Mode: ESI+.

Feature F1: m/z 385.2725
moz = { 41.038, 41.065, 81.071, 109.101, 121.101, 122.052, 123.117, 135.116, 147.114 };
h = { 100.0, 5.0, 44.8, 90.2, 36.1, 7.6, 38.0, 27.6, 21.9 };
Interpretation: Best ion formula, uncertain: C25H37O3+. Eluted at 329 s.
Possible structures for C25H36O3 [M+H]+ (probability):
  CC(C)=CCCC(C)=CCCC1(C)C2CCC(CO)=CC2C1C1=CC(=O)OC1 (0.43)
  none of these (0.57)
Peak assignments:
  41.038 C3H5+
  81.071 C6H9+
  109.101 C8H13+
  121.101 C9H13+
  123.117 C9H15+
  135.116 C10H15+

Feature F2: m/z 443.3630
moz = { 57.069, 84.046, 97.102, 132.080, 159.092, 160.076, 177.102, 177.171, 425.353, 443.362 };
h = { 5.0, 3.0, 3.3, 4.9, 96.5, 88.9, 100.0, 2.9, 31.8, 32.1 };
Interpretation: [M+H]+ of C28H46N2O2; a weak lead is C18 0 N-Acyl Serotonin, CCCCCCCCCCCCCCCCCC(=O)NCCc1c[nH]c2ccc(O)cc12 or something close to it. Class: Indoles and derivatives. Eluted at 354 s.
Possible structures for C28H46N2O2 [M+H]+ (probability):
  C18 0 N-Acyl Serotonin, CCCCCCCCCCCCCCCCCC(=O)NCCc1c[nH]c2ccc(O)cc12 (0.63)
  none of these (0.37)
Peak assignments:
  57.069 C4H9+
  132.080 C9H10N+
  159.092 C10H11N2+
  160.076 C10H10NO+
  177.102 C10H13N2O+
  425.353 C28H45N2O+ (H2O lost)
  443.362 C28H47N2O2+ (precursor)

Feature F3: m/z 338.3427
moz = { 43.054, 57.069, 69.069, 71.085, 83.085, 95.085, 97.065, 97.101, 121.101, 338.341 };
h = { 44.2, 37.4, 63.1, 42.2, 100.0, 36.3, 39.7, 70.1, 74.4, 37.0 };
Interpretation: Best ion formula, uncertain: C22H44NO+. Eluted at 366 s.
Peak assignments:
  43.054 C3H7+
  57.069 C4H9+
  69.069 C5H9+
  71.085 C5H11+
  83.085 C6H11+
  95.085 C7H11+
  97.065 C6H9O+
  97.101 C7H13+
  121.101 C9H13+
  338.341 C22H44NO+ (precursor)

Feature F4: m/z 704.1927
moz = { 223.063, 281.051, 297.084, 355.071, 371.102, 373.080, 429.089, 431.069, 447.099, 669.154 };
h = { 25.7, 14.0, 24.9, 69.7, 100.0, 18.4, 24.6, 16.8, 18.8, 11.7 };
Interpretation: Losses from the precursor: H2O + NH3 to 669.154. Ranked ion formulas (unconfirmed): C31H34N3O16+ (96% of fragment height). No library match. Eluted at 337 s.

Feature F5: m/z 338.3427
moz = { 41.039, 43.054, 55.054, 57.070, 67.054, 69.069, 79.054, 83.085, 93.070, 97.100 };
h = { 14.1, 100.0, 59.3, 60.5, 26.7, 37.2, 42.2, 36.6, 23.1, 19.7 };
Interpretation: Ion C22H44NO+, likely [M+H]+ of C22H43NO; structure open. Class: Fatty Acyls. Eluted at 366 s.
Peak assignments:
  41.039 C3H5+
  43.054 C3H7+
  55.054 C4H7+
  57.070 C4H9+
  67.054 C5H7+
  69.069 C5H9+
  79.054 C6H7+
  83.085 C6H11+
  93.070 C7H9+
  97.100 C7H13+

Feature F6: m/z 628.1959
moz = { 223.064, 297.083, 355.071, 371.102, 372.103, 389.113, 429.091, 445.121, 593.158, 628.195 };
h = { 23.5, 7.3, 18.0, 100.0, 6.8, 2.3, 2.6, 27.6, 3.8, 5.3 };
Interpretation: Reads as siloxane background ion. Eluted at 358 s.

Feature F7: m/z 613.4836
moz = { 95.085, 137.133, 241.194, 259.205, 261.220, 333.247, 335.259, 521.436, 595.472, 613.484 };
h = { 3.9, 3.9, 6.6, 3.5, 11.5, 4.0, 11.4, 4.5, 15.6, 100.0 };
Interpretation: Ion C39H65O5+, likely [M+H]+ of C39H64O5; structure open. Class: Glycerolipids. Eluted at 338 s.
Peak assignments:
  95.085 C7H11+
  137.133 C10H17+
  241.194 C18H25+
  259.205 C18H27O+
  261.220 C18H29O+
  335.259 C21H35O3+
  521.436 C36H57O2+ (C3H8O3 lost)
  595.472 C39H63O4+ (H2O lost)
  613.484 C39H65O5+ (precursor)

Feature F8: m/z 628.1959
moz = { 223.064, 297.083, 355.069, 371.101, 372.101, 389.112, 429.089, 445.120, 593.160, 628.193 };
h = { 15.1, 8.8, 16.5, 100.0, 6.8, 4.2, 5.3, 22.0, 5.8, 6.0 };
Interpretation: Reads as siloxane background ion. Eluted at 362 s.

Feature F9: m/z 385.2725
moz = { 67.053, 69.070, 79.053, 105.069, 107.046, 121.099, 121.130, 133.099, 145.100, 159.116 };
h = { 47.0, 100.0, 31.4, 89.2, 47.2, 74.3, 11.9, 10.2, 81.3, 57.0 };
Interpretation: Best ion formula, uncertain: C25H37O3+. This scan alone may not settle the call. Eluted at 327 s.
Possible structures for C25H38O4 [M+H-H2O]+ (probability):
  Sesterstatin 2, CC1(CO)CCCC2(C)C1CCC1(C)C2CC(O)C2(C)C3=C(CCC12)COC3=O (0.08)
  12-O-deacetyl-12-epi-19-deoxy-21-hydroxyscalarin, CC1(CO)CCCC2(C)C1CCC1(C)C2CC(O)C2(C)C3COC(=O)C3=CCC12 (0.03)
  none of these (0.89)
Peak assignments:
  69.070 C5H9+
  105.069 C8H9+
  145.100 C11H13+
  159.116 C12H15+

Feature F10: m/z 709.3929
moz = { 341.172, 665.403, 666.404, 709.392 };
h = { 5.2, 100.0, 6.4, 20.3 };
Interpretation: Losses from the precursor: CO2 to 665.403. Ranked ion formulas (unconfirmed): C41H57O10+ (80% of fragment height). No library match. Eluted at 355 s.

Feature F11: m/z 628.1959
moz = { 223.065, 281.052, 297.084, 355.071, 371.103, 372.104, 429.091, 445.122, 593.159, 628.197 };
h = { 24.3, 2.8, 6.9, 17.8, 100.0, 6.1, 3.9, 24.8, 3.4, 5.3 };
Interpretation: Reads as siloxane background ion. Eluted at 360 s.

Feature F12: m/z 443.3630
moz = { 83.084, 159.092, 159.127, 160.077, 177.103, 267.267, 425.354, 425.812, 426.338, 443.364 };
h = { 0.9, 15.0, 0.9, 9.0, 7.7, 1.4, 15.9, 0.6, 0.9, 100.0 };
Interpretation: [M+H]+ of C28H46N2O2; a weak lead is C18 0 N-Acyl Serotonin, CCCCCCCCCCCCCCCCCC(=O)NCCc1c[nH]c2ccc(O)cc12 or something close to it. Class: Indoles and derivatives. Eluted at 352 s.
Possible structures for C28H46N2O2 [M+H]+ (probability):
  C18 0 N-Acyl Serotonin, CCCCCCCCCCCCCCCCCC(=O)NCCc1c[nH]c2ccc(O)cc12 (0.62)
  none of these (0.38)
Peak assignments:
  159.092 C10H11N2+
  177.103 C10H13N2O+
  267.267 C18H35O+ (C10H12N2O lost)
  425.354 C28H45N2O+ (H2O lost)
  426.338 C28H44NO2+ (NH3 lost)
  443.364 C28H47N2O2+ (precursor)

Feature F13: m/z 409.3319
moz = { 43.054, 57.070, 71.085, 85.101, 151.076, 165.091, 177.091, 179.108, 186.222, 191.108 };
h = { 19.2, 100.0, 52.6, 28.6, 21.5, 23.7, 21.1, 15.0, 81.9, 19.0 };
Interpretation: Small ions: 85.101 C6H13+, 71.085 C5H11+, 57.070 C4H9+, 43.054 C3H7+. Formula: undetermined. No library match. Eluted at 329 s.

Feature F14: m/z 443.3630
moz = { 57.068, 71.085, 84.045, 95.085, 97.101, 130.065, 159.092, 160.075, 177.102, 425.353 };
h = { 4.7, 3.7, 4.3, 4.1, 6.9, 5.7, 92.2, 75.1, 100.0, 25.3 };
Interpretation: [M+H]+ of C28H46N2O2; a weak lead is C18 0 N-Acyl Serotonin, CCCCCCCCCCCCCCCCCC(=O)NCCc1c[nH]c2ccc(O)cc12 or something close to it. Class: Indoles and derivatives. Eluted at 357 s.
Possible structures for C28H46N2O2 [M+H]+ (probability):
  C18 0 N-Acyl Serotonin, CCCCCCCCCCCCCCCCCC(=O)NCCc1c[nH]c2ccc(O)cc12 (0.62)
  none of these (0.38)
Peak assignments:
  84.045 C4H6NO+
  95.085 C7H11+
  97.101 C7H13+
  130.065 C9H8N+
  159.092 C10H11N2+
  160.075 C10H10NO+
  177.102 C10H13N2O+
  425.353 C28H45N2O+ (H2O lost)

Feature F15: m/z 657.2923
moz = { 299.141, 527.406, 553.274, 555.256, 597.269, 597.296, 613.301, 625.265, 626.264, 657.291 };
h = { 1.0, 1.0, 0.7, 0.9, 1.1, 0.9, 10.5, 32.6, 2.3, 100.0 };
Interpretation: Best ion formula, uncertain: C36H41N4O8+. This scan alone may not settle the call. Eluted at 324 s.
Peak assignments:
  613.301 C35H41N4O6+ (CO2 lost)
  625.265 C35H37N4O7+ (CH4O lost)
  657.291 C36H41N4O8+ (precursor)

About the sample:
Organism or sample type: Thapsia garganica
Preparation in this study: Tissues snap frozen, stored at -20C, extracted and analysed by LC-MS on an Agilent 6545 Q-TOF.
Data set: Thapsia Chemical Defense
